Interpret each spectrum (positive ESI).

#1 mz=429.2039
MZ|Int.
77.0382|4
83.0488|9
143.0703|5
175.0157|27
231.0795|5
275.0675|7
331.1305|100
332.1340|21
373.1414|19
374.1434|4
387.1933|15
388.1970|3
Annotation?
Mass differences fit C2H2O to 387.1933, C4H8 to 373.1414. Tentative formulas, best first: C21H34O7P+ (81% of fragment height); C26H30NaO4+ (76% of fragment height). If right, neutral C21H33O7P, [M+H]+. Assuming C21H34O7P+: peaks explained: 387.1933 C19H32O6P+, 373.1414 C17H26O7P+, 331.1305 C15H24O6P+, 275.0675 C11H16O6P+, 231.0795 C10H16O4P+, 175.0157 C6H8O4P+, 143.0703 C7H11O3+, 83.0488 C5H7O+. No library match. RT 907 s.

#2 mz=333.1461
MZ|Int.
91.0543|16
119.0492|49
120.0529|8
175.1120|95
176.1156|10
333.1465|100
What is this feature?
Small ions: 91.0543 C7H7+. Often a marker: 91.0543 (benzyl or tropylium); isomers are possible. Tentative formulas, best first: C17H21N2O5+ (100% of fragment height). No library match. RT 991 s.

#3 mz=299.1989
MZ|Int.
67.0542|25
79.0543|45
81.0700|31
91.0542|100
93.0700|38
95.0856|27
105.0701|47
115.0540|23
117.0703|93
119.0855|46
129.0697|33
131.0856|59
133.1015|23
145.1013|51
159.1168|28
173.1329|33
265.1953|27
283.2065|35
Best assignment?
Small ions: 173.1329 C13H17+, 159.1168 C12H15+, 145.1013 C11H13+, 133.1015 C10H13+, 131.0856 C10H11+, 129.0697 C10H9+, 119.0855 C9H11+, 117.0703 C9H9+, 115.0540 C9H7+, 105.0701 C8H9+, 95.0856 C7H11+, 93.0700 C7H9+, 91.0542 C7H7+, 81.0700 C6H9+, 79.0543 C6H7+, 67.0542 C5H7+. Often a marker: 91.0542 (benzyl or tropylium); isomers are possible. No formula scored well. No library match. RT 1034 s.

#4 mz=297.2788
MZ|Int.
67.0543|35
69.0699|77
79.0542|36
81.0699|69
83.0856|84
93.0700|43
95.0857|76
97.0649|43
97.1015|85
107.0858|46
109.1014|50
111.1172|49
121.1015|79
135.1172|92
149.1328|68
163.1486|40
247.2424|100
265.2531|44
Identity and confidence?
Tentatively the lipid FA 18:1 methyl ester (C19H36O2, [M+H]+). RT 1122 s.
Annotated peaks: 265.2531 C18H33O+ (CH4O lost); 247.2424 C18H31+ (CH6O2 lost); 163.1486 C12H19+; 149.1328 C11H17+; 135.1172 C10H15+; 121.1015 C9H13+; 111.1172 C8H15+; 109.1014 C8H13+; 107.0858 C8H11+; 97.1015 C7H13+; 97.0649 C6H9O+; 95.0857 C7H11+; 93.0700 C7H9+; 83.0856 C6H11+; 81.0699 C6H9+; 79.0542 C6H7+; 69.0699 C5H9+; 67.0543 C5H7+

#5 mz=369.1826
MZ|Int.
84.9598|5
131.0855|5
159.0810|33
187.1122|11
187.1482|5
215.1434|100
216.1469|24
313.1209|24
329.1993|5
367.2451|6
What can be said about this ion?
Mass differences fit C4H8 to 313.1209. Small ions: 131.0855 C10H11+. Tentative formulas, best first: C24H26NaO2+ (71% of fragment height). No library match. RT 971 s.

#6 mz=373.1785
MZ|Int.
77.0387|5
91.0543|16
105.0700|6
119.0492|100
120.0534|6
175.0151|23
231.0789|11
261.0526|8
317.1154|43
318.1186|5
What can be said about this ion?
Mass differences fit C4H8 to 317.1154. Small ions: 105.0700 C8H9+, 91.0543 C7H7+. Often a marker: 91.0543 (benzyl or tropylium); isomers are possible. Tentative formulas, best first: C18H30O6P+ (89% of fragment height). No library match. RT 816 s.

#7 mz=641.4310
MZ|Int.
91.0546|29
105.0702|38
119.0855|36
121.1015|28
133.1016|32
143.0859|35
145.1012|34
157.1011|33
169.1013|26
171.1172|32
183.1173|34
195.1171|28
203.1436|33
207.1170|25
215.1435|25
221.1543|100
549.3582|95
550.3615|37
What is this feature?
Small ions: 171.1172 C13H15+, 169.1013 C13H13+, 157.1011 C12H13+, 145.1012 C11H13+, 143.0859 C11H11+, 133.1016 C10H13+, 121.1015 C9H13+, 119.0855 C9H11+, 105.0702 C8H9+, 91.0546 C7H7+. Often a marker: 91.0546 (benzyl or tropylium); isomers are possible. Tentative formulas, best first: C32H67O8P2+ (100% of fragment height). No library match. RT 996 s.

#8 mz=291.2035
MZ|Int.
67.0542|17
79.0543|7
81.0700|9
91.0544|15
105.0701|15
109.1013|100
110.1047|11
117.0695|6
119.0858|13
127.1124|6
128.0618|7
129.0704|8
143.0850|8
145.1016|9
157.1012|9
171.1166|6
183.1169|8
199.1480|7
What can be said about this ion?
Small ions: 127.1124 C8H15O+, 109.1013 C8H13+, 91.0544 C7H7+, 81.0700 C6H9+, 79.0543 C6H7+, 67.0542 C5H7+. No formula scored well. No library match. RT 1143 s.

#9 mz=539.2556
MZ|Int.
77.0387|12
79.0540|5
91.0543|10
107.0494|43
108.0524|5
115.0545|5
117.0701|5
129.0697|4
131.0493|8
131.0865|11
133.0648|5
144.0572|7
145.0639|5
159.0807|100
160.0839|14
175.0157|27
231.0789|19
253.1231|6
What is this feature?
Small ions: 115.0545 C9H7+, 107.0494 C7H7O+, 91.0543 C7H7+, 77.0387 C6H5+. Tentative formulas, best first: C23H44N2O8PS+ (93% of fragment height). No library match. RT 1156 s.

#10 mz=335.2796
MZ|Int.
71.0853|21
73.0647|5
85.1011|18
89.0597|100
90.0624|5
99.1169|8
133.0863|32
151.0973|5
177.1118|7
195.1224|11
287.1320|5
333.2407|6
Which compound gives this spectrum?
[M+H]+ of C18H38O5; a weak lead is 2-[2-[2-(2-decoxyethoxy)ethoxy]ethoxy]ethanol, CCCCCCCCCCOCCOCCOCCOCCO or something close to it. Likely class: Organooxygen compounds. RT 952 s.
Chance of each structure for C18H38O5 [M+H]+: 2-[2-[2-(2-decoxyethoxy)ethoxy]ethoxy]ethanol, CCCCCCCCCCOCCOCCOCCOCCO 0.68; other 0.32
Annotated peaks: 195.1224 C8H19O5+; 151.0973 C6H15O4+; 99.1169 C7H15+; 85.1011 C6H13+; 73.0647 C4H9O+; 71.0853 C5H11+

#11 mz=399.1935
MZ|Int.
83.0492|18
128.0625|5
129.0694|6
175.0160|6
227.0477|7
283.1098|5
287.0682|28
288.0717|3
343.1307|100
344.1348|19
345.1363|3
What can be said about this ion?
Mass differences fit C4H8 to 343.1307. Small ions: 129.0694 C10H9+, 83.0492 C5H7O+. Tentative formulas, best first: C25H28NaO3+ (76% of fragment height). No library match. RT 930 s.

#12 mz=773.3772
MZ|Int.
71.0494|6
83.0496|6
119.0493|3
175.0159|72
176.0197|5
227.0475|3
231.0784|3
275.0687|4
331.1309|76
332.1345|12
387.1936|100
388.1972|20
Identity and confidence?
The ion at 387.1936 would be the monomer if this is a proton-bound dimer. Small ions: 83.0496 C5H7O+, 71.0494 C4H7O+. No formula scored well. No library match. RT 829 s.

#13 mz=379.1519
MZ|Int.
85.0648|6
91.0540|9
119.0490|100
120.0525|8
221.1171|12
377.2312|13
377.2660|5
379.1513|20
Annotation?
Ion C21H24NaO5+, likely [M+Na]+ of C21H24O5; structure open. Likely class: Benzene and substituted derivatives. RT 894 s.
Annotated peaks: 379.1513 C21H24NaO5+ (precursor); 221.1171 C13H17O3+; 119.0490 C8H7O+; 91.0540 C7H7+; 85.0648 C5H9O+

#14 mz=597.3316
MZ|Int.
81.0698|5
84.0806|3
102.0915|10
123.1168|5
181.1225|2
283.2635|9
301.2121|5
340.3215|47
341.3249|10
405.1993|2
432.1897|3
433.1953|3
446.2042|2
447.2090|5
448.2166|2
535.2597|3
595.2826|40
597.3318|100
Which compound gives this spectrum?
Small ions: 123.1168 C9H15+, 102.0915 C5H12NO+, 84.0806 C5H10N+, 81.0698 C6H9+. No formula scored well. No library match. RT 1167 s.

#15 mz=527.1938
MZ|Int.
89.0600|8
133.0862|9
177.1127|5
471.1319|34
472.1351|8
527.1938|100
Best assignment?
Mass differences fit C4H8 to 471.1319. Small ions: 133.0862 C6H13O3+, 89.0600 C4H9O2+. Often a marker: 133.0862 (polyethylene glycol unit), 89.0600 (polyethylene glycol unit); isomers are possible. No formula scored well. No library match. RT 959 s.

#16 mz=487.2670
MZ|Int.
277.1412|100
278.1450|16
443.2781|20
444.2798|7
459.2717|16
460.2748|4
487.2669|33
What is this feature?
Best ion formula, uncertain: C26H40NaO7+. RT 1080 s.
Chance of each structure for C26H40O7 [M+Na]+: Lasiojasmonate C, CCC=CCC1C(=O)CCC1CC(=O)OCC1C(C)OC(OCC2C(C)OC(=O)C2C)C1C 0.46; other 0.54
Annotated peaks: 487.2669 C26H40NaO7+ (precursor); 459.2717 C25H40NaO6+ (CO lost); 443.2781 C25H40NaO5+ (CO2 lost); 277.1412 C14H22NaO4+

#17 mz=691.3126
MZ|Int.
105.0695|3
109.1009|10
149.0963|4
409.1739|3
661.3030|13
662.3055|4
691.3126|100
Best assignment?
Mass differences fit CH2O to 661.3030. Small ions: 149.0963 C10H13O+, 109.1009 C8H13+, 105.0695 C8H9+. No formula scored well. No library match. RT 1083 s.

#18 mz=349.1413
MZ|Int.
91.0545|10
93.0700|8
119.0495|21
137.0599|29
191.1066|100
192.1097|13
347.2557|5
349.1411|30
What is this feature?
Small ions: 93.0700 C7H9+, 91.0545 C7H7+. Tentative formulas, best first: C20H22NaO4+ (82% of fragment height). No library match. RT 1032 s.

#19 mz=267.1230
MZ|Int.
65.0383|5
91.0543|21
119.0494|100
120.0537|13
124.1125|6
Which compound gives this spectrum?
Ion C14H19O5+, likely [M+H]+ of C14H18O5; structure open. RT 844 s.
Annotated peaks: 119.0494 C8H7O+; 91.0543 C7H7+; 65.0383 C5H5+

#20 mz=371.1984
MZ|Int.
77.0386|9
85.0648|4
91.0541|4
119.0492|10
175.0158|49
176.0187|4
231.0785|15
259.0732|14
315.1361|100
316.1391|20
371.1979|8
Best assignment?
Mass differences fit C4H8 to 315.1361. Small ions: 77.0386 C6H5+. Tentative formulas, best first: C19H32O5P+ (79% of fragment height). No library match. RT 908 s.

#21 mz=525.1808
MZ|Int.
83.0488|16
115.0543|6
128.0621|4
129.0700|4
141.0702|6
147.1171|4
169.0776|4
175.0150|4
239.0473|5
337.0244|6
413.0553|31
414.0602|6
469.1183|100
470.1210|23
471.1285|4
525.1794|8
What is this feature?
Ion C25H35O8P2+, likely [M+H]+ of C25H34O8P2; structure open. RT 963 s.
Chance of each structure for C25H34O8P2 [M+H]+: CC(C)(C)c1ccc(OP2(=O)OCC3(CO2)COP(=O)(Oc2ccc(C(C)(C)C)cc2)OC3)cc1 (in silico) 0.12; CC(C)(C)c1ccccc1OP1(=O)OCC2(CO1)COP(=O)(Oc1ccccc1C(C)(C)C)OC2 (in silico) 0.05; other 0.83
Annotated peaks: 525.1794 C25H35O8P2+ (precursor); 469.1183 C21H27O8P2+ (C4H8 lost); 413.0553 C17H19O8P2+; 337.0244 C11H15O8P2+; 239.0473 C11H12O4P+; 141.0702 C11H9+; 129.0700 C10H9+; 115.0543 C9H7+; 83.0488 C5H7O+

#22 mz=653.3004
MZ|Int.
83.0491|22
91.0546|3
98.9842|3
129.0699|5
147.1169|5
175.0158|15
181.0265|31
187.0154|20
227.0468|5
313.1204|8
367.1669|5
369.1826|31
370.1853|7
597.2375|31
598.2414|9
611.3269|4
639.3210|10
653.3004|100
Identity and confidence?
Best ion formula, uncertain: C33H51O9P2+. RT 1065 s.
Annotated peaks: 653.3004 C33H51O9P2+ (precursor); 597.2375 C29H43O9P2+ (C4H8 lost); 369.1826 C19H30O5P+; 367.1669 C19H28O5P+; 313.1204 C15H22O5P+; 227.0468 C10H12O4P+; 187.0154 C7H8O4P+; 181.0265 C5H10O5P+; 175.0158 C6H8O4P+; 147.1169 C11H15+; 129.0699 C10H9+; 98.9842 H4O4P+; 91.0546 C7H7+; 83.0491 C5H7O+

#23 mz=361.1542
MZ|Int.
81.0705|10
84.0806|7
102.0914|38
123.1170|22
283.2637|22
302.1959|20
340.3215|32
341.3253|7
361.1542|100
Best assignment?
Small ions: 123.1170 C9H15+, 102.0914 C5H12NO+, 84.0806 C5H10N+, 81.0705 C6H9+. Often a marker: 84.0806 (lysine or pipecolate immonium); isomers are possible. No formula scored well. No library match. RT 957 s.

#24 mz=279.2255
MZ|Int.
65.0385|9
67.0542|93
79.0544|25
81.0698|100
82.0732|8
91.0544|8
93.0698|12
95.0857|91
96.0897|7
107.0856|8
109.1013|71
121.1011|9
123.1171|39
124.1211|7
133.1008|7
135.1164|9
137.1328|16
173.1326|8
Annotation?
Small ions: 79.0544 C6H7+, 67.0542 C5H7+, 65.0385 C5H5+. No formula scored well. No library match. RT 1074 s.

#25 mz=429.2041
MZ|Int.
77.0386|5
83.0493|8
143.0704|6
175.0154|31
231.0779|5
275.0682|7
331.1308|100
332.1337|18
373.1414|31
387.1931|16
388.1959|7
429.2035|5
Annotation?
Mass differences fit C2H2O to 387.1931, C4H8 to 373.1414. Tentative formulas, best first: C21H34O7P+ (84% of fragment height); C26H30NaO4+ (84% of fragment height). If right, neutral C21H33O7P, [M+H]+. Assuming C21H34O7P+: fragment formulas: 387.1931 C19H32O6P+, 373.1414 C17H26O7P+, 331.1308 C15H24O6P+, 275.0682 C11H16O6P+, 231.0779 C10H16O4P+, 175.0154 C6H8O4P+, 143.0704 C7H11O3+, 83.0493 C5H7O+, 77.0386 C6H5+. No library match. RT 886 s.

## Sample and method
Organism: Pseudo-nitzschia multistriata
Mass spectrometer: Bruker Daltonics maXis series
Material: cell pellet endo-metabolites
Medium: artificial sea water
Title: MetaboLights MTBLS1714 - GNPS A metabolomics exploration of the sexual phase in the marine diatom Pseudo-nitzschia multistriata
